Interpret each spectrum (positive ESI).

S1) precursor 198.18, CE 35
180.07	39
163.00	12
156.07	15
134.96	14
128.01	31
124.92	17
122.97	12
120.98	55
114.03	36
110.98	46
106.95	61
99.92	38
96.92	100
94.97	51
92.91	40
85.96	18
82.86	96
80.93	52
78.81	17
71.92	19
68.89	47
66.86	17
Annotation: Tentative composition C12H24NO+. This spectrum alone may not be enough to confirm it. Retention time: 3376 s.

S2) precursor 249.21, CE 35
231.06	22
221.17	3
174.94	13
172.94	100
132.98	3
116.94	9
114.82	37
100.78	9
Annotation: Tentative composition C13H29O4+. This spectrum alone may not be enough to confirm it. Retention time: 3384 s.

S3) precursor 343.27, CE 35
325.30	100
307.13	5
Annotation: Tentative composition C20H39O2S+. This spectrum alone may not be enough to confirm it. Retention time: 3361 s.

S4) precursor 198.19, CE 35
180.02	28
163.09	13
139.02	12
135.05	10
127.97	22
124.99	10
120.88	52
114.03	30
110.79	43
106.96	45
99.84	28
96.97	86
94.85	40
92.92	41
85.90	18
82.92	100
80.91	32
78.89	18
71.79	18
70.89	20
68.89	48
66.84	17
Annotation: Tentative composition C12H24NO+. This spectrum alone may not be enough to confirm it. Retention time: 3355 s.

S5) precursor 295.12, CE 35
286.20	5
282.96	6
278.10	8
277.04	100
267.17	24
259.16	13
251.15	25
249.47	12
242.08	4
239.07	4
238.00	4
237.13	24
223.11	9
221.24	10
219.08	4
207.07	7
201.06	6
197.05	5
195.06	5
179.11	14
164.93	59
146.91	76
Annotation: Tentative composition C15H19O6+. This spectrum alone may not be enough to confirm it. Retention time: 3331 s.

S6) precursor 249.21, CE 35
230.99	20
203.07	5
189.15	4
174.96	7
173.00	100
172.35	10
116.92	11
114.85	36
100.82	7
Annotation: Tentative composition C13H29O4+. This spectrum alone may not be enough to confirm it. Retention time: 3347 s.

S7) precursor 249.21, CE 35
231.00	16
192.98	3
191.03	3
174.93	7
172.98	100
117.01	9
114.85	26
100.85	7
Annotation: Tentative composition C13H29O4+. This spectrum alone may not be enough to confirm it. Retention time: 3357 s.

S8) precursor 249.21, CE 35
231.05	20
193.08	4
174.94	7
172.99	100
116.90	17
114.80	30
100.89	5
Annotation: Tentative composition C13H29O4+. This spectrum alone may not be enough to confirm it. Retention time: 3381 s.

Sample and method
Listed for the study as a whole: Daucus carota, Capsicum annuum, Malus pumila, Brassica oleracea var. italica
MS platform: LTQ-FT (Thermo Fisher Scientific)
Run details: tissue: fruit; isolate: KDRI2022_SE62_KP014; organism: Cucurbita maxima
Study: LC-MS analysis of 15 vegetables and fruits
